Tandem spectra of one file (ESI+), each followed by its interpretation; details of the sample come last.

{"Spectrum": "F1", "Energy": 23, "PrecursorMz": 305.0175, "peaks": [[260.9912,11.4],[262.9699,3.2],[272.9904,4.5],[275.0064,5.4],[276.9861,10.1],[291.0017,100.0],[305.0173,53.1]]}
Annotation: Likely metal adduct ion. Retention time: 104 s.

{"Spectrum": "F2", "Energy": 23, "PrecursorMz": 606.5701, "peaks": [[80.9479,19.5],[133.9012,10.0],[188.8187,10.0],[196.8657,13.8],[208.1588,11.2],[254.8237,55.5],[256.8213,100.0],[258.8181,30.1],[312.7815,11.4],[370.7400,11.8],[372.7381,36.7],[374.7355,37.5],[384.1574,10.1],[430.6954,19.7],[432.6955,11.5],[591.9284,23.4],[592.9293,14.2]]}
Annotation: Likely inorganic or metal-containing ion. Retention time: 111 s.

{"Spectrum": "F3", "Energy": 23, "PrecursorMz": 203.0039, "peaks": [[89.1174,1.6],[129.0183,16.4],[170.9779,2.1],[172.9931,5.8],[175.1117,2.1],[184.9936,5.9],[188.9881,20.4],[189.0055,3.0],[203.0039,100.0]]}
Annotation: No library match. No confident formula. Losses from the precursor: H2O to 184.9936, CH2O to 172.9931, CH4O to 170.9779. Retention time: 111 s.

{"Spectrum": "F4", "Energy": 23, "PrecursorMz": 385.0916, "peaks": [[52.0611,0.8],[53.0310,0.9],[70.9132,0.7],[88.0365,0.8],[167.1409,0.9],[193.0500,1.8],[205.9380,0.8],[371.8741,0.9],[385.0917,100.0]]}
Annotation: Ion formula probably C20H17O8+. This scan alone may not settle the call. Retention time: 110 s.

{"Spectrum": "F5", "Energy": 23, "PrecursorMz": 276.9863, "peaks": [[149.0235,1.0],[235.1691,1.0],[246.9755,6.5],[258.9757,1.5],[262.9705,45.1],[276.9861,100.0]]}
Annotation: Likely inorganic or metal-containing ion. Retention time: 115 s.

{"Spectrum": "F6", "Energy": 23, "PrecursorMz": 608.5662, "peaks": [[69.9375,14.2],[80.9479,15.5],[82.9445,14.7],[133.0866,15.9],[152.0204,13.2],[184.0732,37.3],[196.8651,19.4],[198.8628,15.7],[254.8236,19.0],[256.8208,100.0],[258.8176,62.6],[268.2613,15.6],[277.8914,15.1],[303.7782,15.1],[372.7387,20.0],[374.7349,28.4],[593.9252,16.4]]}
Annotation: Likely inorganic or metal-containing ion. Retention time: 114 s.

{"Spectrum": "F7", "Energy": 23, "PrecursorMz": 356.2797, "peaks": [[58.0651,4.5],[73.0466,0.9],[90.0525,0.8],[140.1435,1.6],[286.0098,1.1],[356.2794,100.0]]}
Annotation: C20H38NO4+; most likely C20H37NO4 as [M+H]+. No structure assigned. Retention time: 107 s.
Fragment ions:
  356.2794 = C20H38NO4+ (precursor)
  140.1435 = C9H18N+
  58.0651 = C3H8N+

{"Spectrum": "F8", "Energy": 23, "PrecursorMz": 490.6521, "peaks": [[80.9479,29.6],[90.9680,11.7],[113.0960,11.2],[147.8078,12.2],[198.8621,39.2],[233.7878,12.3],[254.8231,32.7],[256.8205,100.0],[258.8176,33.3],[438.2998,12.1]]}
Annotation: Likely inorganic or metal-containing ion. Retention time: 108 s.

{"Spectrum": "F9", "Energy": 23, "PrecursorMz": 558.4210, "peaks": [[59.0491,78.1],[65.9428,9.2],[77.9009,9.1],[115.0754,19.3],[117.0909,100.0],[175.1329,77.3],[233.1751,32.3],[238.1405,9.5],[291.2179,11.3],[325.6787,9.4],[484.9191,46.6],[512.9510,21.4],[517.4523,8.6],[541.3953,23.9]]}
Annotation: [M+NH4]+ of C27H56O10, probably PPG (9), CC(O)COC(C)COC(C)COC(C)COC(C)COC(C)COC(C)COC(C)COC(C)CO. Class: Organooxygen compounds. Retention time: 113 s.
Ranked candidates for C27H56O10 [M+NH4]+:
  PPG (9), CC(O)COC(C)COC(C)COC(C)COC(C)COC(C)COC(C)COC(C)COC(C)CO: 0.85
  not listed: 0.15
Fragment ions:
  541.3953 = C27H57O10+ (NH3 lost)
  233.1751 = C12H25O4+
  175.1329 = C9H19O3+
  117.0909 = C6H13O2+
  115.0754 = C6H11O2+
  59.0491 = C3H7O+

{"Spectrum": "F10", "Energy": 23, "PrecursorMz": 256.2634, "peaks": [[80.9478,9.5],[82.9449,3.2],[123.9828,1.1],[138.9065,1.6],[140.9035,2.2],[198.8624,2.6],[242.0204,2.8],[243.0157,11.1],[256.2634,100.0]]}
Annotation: Ion formula probably C16H34NO+. This scan alone may not settle the call. Retention time: 111 s.

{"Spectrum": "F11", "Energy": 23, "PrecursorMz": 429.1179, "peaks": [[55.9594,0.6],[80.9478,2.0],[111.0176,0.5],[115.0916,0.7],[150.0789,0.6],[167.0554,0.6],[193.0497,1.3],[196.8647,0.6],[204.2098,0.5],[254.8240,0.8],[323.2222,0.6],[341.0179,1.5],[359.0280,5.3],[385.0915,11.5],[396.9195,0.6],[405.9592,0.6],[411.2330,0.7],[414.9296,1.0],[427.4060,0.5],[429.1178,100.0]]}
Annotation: Likely siloxane background ion. Retention time: 109 s.

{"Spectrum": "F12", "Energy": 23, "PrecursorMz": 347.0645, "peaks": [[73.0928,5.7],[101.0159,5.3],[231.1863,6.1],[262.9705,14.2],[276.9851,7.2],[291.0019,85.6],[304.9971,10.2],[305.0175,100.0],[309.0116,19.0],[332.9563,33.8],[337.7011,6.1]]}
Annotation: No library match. No confident formula. Losses from the precursor: C3H6 to 305.0175, C4H8 to 291.0019. Retention time: 105 s.

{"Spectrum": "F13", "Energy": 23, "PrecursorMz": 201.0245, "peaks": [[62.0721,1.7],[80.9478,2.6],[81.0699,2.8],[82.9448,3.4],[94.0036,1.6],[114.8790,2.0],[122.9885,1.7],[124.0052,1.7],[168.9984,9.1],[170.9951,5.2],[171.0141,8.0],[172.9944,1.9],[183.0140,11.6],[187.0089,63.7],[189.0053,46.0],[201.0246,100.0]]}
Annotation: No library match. No confident formula. Losses from the precursor: H2O to 183.0140, CH2O to 171.0141, CH4O to 168.9984. Retention time: 115 s.

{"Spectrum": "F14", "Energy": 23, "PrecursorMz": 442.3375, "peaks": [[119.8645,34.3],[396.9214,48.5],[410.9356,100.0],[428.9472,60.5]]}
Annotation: Ion formula probably C21H48NO8+. This scan alone may not settle the call. Much of the strong signal is not assigned to this ion. Retention time: 105 s.

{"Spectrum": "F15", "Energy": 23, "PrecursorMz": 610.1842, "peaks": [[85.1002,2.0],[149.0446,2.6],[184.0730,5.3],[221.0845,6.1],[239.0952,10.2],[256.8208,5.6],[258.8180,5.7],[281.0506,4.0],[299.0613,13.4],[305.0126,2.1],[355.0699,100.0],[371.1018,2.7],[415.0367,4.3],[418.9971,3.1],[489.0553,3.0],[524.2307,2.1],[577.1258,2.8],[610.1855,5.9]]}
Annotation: Likely siloxane background ion. Retention time: 114 s.

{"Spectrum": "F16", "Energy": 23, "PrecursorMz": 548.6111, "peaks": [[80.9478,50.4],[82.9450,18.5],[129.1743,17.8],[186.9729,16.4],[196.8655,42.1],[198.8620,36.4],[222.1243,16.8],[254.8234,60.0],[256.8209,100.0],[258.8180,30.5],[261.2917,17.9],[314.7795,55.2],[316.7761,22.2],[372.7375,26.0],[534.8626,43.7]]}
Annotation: Likely inorganic or metal-containing ion. Retention time: 110 s.

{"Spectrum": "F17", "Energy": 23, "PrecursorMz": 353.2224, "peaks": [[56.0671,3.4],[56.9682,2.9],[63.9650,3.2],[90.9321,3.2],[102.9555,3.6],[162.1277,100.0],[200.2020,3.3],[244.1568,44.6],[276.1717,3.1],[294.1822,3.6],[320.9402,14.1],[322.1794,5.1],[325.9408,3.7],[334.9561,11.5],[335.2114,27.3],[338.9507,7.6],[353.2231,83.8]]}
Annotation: Ion formula C22H29N2O2+; adduct and structure open. This scan alone may not settle the call. Retention time: 113 s.
Fragment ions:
  353.2231 = C22H29N2O2+ (precursor)
  335.2114 = C22H27N2O+ (H2O lost)
  322.1794 = C21H24NO2+ (CH5N lost)
  244.1568 = C15H20N2O+•
  162.1277 = C11H16N+ (C11H13NO2 lost)

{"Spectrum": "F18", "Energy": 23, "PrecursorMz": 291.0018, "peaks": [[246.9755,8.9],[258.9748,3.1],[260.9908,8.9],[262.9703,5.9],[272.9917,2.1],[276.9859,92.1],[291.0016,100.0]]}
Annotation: Likely inorganic or metal-containing ion. Retention time: 114 s.

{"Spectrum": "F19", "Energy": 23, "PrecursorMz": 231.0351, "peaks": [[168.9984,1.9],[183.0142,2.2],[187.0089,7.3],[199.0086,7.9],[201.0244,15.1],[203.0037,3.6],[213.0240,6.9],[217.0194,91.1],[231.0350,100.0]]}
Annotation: Likely metal adduct ion. Retention time: 115 s.

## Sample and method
Species: Homo sapiens
Mass spectrometer: Thermo Orbitrap Exploris 240
Strain: HFF-hTERT fibroblasts
Material: cultured fibroblast cells
Time: 48 hours post infection
Treatment: mock infection
This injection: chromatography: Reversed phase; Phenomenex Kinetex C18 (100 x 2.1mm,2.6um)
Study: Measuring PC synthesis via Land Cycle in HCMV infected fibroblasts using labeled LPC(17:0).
